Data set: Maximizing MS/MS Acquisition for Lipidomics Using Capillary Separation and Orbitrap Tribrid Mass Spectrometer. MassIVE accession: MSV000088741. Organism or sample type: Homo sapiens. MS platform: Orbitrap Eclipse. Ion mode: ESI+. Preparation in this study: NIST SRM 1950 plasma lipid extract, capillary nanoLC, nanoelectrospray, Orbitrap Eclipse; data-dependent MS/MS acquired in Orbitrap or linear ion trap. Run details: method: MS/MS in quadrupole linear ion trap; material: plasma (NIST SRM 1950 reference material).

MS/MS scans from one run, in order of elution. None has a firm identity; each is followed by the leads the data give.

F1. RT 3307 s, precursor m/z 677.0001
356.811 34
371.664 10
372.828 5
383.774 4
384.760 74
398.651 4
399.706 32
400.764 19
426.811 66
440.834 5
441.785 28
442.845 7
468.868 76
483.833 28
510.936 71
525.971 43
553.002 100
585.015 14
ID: Likely inorganic or metal-containing ion.

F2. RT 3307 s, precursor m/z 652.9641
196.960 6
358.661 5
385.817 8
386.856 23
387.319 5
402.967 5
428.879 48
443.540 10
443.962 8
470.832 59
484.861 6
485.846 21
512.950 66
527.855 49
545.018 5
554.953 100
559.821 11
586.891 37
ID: Likely inorganic or metal-containing ion.

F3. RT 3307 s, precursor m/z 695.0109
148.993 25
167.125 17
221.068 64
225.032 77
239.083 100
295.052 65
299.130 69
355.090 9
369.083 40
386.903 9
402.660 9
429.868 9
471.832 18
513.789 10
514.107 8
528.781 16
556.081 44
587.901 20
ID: Likely inorganic or metal-containing ion. This scan alone may not settle the call.

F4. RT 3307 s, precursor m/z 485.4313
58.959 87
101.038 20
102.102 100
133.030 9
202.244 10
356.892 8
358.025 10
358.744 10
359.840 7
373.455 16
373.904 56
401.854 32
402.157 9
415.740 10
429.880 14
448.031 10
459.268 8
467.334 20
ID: No formula scored well. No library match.

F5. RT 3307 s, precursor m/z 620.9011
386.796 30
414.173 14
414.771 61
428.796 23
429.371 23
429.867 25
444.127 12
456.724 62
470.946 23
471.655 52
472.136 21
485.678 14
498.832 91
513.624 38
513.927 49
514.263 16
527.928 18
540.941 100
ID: Likely inorganic or metal-containing ion.

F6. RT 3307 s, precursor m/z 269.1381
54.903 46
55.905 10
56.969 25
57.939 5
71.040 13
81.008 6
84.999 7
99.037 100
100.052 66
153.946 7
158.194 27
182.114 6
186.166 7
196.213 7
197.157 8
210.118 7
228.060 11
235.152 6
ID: Best ion formula, uncertain: C14H21O5+. Another ion of the same compound would help confirm this. Some main peaks are unassigned, so the spectrum may be mixed.

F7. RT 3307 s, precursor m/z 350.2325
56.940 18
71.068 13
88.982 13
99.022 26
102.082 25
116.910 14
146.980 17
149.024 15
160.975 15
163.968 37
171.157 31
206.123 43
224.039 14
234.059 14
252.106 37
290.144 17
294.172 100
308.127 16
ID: Best ion formula, uncertain: C20H32NO4+. Some main peaks are unassigned, so the spectrum may be mixed.

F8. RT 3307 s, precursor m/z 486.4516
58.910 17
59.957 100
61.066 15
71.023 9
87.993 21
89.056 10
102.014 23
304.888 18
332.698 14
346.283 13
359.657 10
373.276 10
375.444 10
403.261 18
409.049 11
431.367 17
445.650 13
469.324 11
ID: Best ion formula, uncertain: C29H60NO4+. This scan alone may not settle the call. Some main peaks are unassigned, so the spectrum may be mixed.

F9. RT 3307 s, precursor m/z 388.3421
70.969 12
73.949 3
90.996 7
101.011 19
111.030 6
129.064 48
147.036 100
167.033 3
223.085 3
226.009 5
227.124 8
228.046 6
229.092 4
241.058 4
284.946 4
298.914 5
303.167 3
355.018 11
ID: Best ion formula, uncertain: C22H46NO4+. Some main peaks are unassigned, so the spectrum may be mixed.

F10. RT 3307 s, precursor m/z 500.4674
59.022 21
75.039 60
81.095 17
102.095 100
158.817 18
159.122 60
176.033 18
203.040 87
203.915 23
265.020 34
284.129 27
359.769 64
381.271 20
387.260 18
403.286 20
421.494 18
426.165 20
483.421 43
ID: Best ion formula, uncertain: C30H62NO4+. Some main peaks are unassigned, so the spectrum may be mixed.

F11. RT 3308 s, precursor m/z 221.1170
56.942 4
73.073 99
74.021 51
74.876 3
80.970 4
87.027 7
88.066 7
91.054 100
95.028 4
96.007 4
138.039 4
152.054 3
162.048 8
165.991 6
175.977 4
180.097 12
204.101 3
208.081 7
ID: Likely formula C13H16O3 ([M+H]+, ion C13H17O3+). Some main peaks are unassigned, so the spectrum may be mixed.

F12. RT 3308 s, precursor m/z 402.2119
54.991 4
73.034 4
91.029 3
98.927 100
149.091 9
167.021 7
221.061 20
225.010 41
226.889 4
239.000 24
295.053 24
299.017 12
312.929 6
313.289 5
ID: Likely siloxane background ion. This scan alone may not settle the call.

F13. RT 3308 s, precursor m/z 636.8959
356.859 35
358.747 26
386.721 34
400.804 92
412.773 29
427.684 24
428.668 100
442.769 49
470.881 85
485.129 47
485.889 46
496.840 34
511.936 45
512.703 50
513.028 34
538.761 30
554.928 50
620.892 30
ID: Likely inorganic or metal-containing ion.

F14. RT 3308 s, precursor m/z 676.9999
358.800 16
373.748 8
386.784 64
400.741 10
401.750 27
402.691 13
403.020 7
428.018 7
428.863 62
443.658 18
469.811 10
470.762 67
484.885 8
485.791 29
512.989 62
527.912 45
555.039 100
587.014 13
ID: Likely inorganic or metal-containing ion.

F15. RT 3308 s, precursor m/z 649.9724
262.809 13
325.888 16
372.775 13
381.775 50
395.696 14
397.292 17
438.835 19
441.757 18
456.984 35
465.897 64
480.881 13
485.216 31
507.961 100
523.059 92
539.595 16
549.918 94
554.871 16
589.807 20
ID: Likely inorganic or metal-containing ion.

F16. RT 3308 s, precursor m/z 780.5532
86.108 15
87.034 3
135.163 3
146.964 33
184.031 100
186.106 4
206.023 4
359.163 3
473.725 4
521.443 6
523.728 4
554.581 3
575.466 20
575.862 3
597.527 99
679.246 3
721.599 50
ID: Best ion formula, uncertain: C42H80NNaO8P+. Another ion of the same compound would help confirm this.

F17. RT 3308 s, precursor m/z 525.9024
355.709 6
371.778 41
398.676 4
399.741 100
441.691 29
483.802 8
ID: Likely inorganic or metal-containing ion.

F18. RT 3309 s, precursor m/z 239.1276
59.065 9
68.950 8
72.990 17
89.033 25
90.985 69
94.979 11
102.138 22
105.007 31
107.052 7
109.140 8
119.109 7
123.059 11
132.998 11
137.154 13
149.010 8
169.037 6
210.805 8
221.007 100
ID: Best ion formula, uncertain: C13H19O4+. Another ion of the same compound would help confirm this. Some main peaks are unassigned, so the spectrum may be mixed.

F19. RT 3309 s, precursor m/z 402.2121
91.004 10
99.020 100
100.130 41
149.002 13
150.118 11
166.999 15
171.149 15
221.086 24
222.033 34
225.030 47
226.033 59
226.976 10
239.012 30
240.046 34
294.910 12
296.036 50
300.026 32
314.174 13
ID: Likely siloxane background ion. This scan alone may not settle the call.

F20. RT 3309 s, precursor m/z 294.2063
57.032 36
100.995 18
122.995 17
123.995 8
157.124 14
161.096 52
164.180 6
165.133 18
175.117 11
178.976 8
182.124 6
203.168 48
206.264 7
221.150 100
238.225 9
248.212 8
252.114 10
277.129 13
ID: Best ion formula, uncertain: C17H28NO3+.

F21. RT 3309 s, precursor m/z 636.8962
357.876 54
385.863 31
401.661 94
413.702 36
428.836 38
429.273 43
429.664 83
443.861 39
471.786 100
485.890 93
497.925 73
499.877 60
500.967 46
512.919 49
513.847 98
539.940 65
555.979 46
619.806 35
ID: Likely inorganic or metal-containing ion.

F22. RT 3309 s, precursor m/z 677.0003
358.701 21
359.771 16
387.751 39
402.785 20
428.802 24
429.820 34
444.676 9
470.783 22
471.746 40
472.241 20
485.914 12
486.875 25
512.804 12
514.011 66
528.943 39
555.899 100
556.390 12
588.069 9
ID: Likely inorganic or metal-containing ion.

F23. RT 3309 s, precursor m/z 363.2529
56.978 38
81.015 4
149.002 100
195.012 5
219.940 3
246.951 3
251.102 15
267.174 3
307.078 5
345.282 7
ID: Best ion formula, uncertain: C22H35O4+. Some main peaks are unassigned, so the spectrum may be mixed.

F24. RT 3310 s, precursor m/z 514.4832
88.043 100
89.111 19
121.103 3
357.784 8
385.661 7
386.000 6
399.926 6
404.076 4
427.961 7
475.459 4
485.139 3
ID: Best ion formula, uncertain: C31H64NO4+. This scan alone may not settle the call. Some main peaks are unassigned, so the spectrum may be mixed.

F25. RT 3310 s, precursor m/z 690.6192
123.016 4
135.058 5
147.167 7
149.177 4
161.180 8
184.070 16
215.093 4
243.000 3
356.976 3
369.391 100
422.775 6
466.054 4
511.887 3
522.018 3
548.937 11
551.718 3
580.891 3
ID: Best ion formula, uncertain: C47H80NO2+. This scan alone may not settle the call. Some main peaks are unassigned, so the spectrum may be mixed.
